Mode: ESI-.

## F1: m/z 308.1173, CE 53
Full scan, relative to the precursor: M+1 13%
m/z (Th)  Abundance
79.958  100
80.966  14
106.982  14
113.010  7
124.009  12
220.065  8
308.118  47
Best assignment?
Ion formula probably C12H22NO6S-. Eluted at 341 s.
Annotated peaks: 80.966 HO3S-; 113.010 CH5O6-; 220.065 C8H14NO4S-; 308.118 C12H22NO6S- (precursor)

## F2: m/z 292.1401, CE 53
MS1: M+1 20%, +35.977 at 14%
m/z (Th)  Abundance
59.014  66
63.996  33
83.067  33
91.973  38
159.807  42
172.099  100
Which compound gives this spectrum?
Ion formula probably C12H22NO7-. This scan alone may not settle the call. Eluted at 338 s.
Annotated peaks: 59.014 C2H3O2-; 63.996 C4O-•; 172.099 C8H14NO3-

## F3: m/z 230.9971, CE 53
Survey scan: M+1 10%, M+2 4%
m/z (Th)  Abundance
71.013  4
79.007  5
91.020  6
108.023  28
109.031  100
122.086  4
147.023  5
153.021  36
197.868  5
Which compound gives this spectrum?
The ion is C8H7O6S-. This scan alone may not settle the call. Eluted at 344 s.

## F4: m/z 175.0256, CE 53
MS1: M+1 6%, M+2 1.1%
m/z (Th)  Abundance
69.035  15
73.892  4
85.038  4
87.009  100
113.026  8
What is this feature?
Ion formula probably C6H7O6-. Eluted at 333 s.
Annotated peaks: 69.035 C4H5O-; 87.009 C3H3O3-

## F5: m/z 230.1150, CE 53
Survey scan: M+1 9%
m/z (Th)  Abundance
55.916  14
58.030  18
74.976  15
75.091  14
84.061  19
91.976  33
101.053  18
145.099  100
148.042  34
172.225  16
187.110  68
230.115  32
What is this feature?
Tentatively N-acetylhomocitrulline, CC(=O)NC(CCCCNC(N)=O)C(=O)O (C9H17N3O4, [M-H]-). Eluted at 327 s.
Annotated peaks: 58.030 C2H4NO-; 145.099 C6H13N2O2-; 148.042 C8H6NO2-; 187.110 C8H15N2O3-; 230.115 C9H16N3O4- (precursor)
Chance of each structure for C9H17N3O4 [M-H]-: N-acetylhomocitrulline, CC(=O)NC(CCCCNC(N)=O)C(=O)O, p=0.64; other, p=0.36

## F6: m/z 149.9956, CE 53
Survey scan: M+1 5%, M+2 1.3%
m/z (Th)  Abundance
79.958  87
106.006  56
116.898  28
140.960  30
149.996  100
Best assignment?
Reads as inorganic or metal-containing ion. Eluted at 337 s.

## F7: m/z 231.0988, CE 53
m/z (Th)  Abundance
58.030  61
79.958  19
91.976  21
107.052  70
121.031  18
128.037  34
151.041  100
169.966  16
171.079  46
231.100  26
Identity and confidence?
Precursor loses C2H4O2 to 171.079. The spectrum may be mixed. Eluted at 347 s.

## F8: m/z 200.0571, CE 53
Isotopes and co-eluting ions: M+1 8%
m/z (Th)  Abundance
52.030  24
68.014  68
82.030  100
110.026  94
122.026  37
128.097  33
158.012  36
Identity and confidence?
Precursor loses C3H6 to 158.012, C5H8O4 to 68.014. Eluted at 331 s.

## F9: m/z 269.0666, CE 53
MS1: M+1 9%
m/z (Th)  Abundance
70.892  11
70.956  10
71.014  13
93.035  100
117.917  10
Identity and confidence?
The ion is C12H13O7-. This scan alone may not settle the call. Eluted at 338 s.
Annotated peaks: 71.014 C3H3O2-; 93.035 C6H5O-

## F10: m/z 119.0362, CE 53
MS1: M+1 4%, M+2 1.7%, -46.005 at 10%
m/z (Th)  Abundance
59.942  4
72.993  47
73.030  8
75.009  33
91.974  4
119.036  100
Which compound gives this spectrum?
Unknown. Eluted at 337 s.

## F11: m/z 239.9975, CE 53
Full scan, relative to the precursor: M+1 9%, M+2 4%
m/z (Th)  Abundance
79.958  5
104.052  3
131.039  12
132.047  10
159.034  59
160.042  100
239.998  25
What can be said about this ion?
Ion formula probably C9H6NO5S-. Eluted at 347 s.
Annotated peaks: 131.039 C8H5NO-•; 159.034 C9H5NO2-•; 160.042 C9H6NO2-; 239.998 C9H6NO5S- (precursor)

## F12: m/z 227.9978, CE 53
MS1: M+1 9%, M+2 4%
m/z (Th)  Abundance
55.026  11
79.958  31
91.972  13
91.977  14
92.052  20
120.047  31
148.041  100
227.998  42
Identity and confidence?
Ion C8H6NO5S-, likely [M-H]- of C8H7NO5S; structure open. Eluted at 341 s.
Annotated peaks: 92.052 C6H6N-; 148.041 C8H6NO2-; 227.998 C8H6NO5S- (precursor)

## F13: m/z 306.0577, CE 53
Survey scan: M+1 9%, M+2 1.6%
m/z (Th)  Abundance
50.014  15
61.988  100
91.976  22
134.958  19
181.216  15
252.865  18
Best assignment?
Ranked ion formulas (unconfirmed): C9H12N3O9-, score 0.10. Eluted at 344 s.

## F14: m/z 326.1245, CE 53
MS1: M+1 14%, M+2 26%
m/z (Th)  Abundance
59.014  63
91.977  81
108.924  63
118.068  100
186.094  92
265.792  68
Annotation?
Ion formula probably C15H20NO7-. This scan alone may not settle the call. Eluted at 341 s.

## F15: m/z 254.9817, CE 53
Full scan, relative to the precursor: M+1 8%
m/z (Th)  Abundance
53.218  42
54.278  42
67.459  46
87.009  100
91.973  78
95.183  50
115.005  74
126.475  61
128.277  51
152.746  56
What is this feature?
Tentatively ascorbic acid 2-sulfate, O=C1OC(C(O)CO)C(O)=C1OS(=O)(=O)O (C6H8O9S, [M-H]-). Some main peaks are unassigned, so the spectrum may be mixed. Eluted at 331 s.

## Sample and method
Source: Rattus norvegicus
Mass spectrometer: Thermo Q Exactive Orbitrap
Preparation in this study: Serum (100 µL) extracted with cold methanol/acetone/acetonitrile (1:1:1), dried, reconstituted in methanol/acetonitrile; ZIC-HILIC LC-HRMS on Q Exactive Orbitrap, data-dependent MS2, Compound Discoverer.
Time: 3 weeks treatment
Health: control (group housed)
Dose: 15 mg/kg/day
Treatment: fluoxetine
Material: serum
Dataset: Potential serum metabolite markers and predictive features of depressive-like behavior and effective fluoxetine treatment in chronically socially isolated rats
